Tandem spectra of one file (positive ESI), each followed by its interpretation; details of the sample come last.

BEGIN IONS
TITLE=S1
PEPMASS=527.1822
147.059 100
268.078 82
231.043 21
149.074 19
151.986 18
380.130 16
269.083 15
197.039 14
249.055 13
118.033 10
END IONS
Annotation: Ion C19H35N4O9S2+, likely [M+H]+ of C19H34N4O9S2; structure open. Class: Carboxylic acids and derivatives. RT 2.7 min.
Fragment ions: m/z 380.130 C14H26N3O5S2+ loss of C5H9NO4 | m/z 231.043 C8H11N2O4S+ | m/z 149.074 C5H13N2OS+ | m/z 147.059 C5H11N2OS+ | m/z 118.033 C4H8NOS+
Chance of each structure for C19H34N4O9S2 [M+H]+: CC(C)(CO)C(O)C(=O)NCCC(=O)NCCSSCC(NC(=O)CCC(N)C(=O)O)C(=O)O (in silico), p=0.21 | other, p=0.79

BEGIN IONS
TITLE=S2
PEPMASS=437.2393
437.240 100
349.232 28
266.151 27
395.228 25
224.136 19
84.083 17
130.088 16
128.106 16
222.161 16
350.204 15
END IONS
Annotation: Mass differences fit C2H2O to 395.228. RT 2.8 min.

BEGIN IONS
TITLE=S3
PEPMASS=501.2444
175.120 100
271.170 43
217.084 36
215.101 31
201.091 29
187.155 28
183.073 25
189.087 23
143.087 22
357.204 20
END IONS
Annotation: No annotation. RT 2.8 min.

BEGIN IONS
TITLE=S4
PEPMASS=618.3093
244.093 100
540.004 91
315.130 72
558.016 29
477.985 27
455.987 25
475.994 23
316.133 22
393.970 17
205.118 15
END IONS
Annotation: Ion C25H44N7O11+, likely [M+H]+ of C25H43N7O11; structure open. Some main peaks are unassigned, so the spectrum may be mixed. RT 2.9 min.

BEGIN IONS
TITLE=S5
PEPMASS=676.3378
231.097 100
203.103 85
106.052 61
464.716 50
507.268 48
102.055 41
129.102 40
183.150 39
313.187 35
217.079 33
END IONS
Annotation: By mass alone: 129.102 C6H13N2O+, 102.055 C4H8NO2+. RT 3.2 min.

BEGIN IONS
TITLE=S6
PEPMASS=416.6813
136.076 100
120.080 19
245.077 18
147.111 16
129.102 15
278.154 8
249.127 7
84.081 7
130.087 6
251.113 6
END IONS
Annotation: By mass alone: 136.076 C8H10NO+, 130.087 C6H12NO2+, 120.080 C8H10N+, 84.081 C5H10N+. Possible markers: 136.076 (tyrosine immonium), 120.080 (phenylalanine immonium). RT 3.3 min.

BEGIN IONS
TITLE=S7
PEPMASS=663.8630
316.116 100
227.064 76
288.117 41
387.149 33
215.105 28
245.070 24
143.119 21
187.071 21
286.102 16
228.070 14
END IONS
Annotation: No annotation. RT 3.6 min.

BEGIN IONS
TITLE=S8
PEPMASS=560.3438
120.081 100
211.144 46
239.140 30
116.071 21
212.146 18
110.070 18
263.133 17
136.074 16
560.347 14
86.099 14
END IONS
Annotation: By mass alone: 120.081 C8H10N+, 116.071 C5H10NO2+. Possible markers: 120.081 (phenylalanine immonium). RT 4.0 min.

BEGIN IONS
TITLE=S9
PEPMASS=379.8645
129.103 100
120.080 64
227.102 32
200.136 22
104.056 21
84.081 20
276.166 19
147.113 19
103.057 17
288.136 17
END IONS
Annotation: By mass alone: 129.103 C6H13N2O+, 120.080 C8H10N+, 84.081 C5H10N+. Possible markers: 120.080 (phenylalanine immonium), 84.081 (lysine or pipecolate immonium). RT 4.1 min.

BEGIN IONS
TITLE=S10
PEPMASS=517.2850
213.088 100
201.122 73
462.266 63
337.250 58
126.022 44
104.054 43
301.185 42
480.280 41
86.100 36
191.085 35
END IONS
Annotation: Unknown. RT 4.2 min.

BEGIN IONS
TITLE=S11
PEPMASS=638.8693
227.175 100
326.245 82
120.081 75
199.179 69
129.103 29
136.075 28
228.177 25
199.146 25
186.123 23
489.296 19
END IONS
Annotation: By mass alone: 120.081 C8H10N+. Possible markers: 120.081 (phenylalanine immonium). RT 4.5 min.

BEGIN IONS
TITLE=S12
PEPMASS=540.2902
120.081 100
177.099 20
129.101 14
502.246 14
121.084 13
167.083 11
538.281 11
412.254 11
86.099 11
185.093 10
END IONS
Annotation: By mass alone: 120.081 C8H10N+. Possible markers: 120.081 (phenylalanine immonium). RT 4.5 min.

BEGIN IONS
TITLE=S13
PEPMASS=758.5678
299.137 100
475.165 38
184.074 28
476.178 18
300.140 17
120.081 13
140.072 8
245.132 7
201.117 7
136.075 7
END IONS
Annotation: Ion formula C42H81NO8P+; adduct and structure open. RT 5.8 min.

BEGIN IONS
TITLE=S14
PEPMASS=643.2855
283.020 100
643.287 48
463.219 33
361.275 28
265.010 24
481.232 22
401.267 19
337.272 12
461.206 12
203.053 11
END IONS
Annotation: Tentatively the lipid LPI 20:4 (C29H49O12P, [M+Na]+). RT 6.1 min.
Fragment ions: m/z 643.287 precursor | m/z 481.232 C23H39NaO7P+ loss of C6H10O5 | m/z 463.219 C23H37NaO6P+ loss of C6H12O6 | m/z 461.206 C23H35NaO6P+ loss of C6H14O6 | m/z 361.275 C23H37O3+ | m/z 203.053 C6H12NaO6+

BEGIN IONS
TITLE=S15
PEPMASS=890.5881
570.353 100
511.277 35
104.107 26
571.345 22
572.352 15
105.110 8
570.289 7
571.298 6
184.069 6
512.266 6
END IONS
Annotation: Best ion formula, uncertain: C50H85NO10P+. RT 7.0 min.
Fragment ions: m/z 572.352 C33H51NO5P+ | m/z 570.353 C30H53NO7P+ | m/z 512.266 C29H38NO7+ | m/z 104.107 C5H14NO+

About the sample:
Source: Mus musculus
Mass spectrometer: maXis
Preparation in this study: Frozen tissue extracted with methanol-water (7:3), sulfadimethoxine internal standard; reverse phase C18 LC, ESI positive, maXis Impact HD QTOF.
Run details: background: antibiotic treated (ampicillin, vancomycin, neomycin, metronidazole); extract: methanol-water (7:3); treatment: gavage of Tyrosocholic acid; health: healthy; method: C18 reverse phase, ESI positive, maXis Impact HD; material: ileum
Dataset: Antibiotic Mice All Tissue
Repository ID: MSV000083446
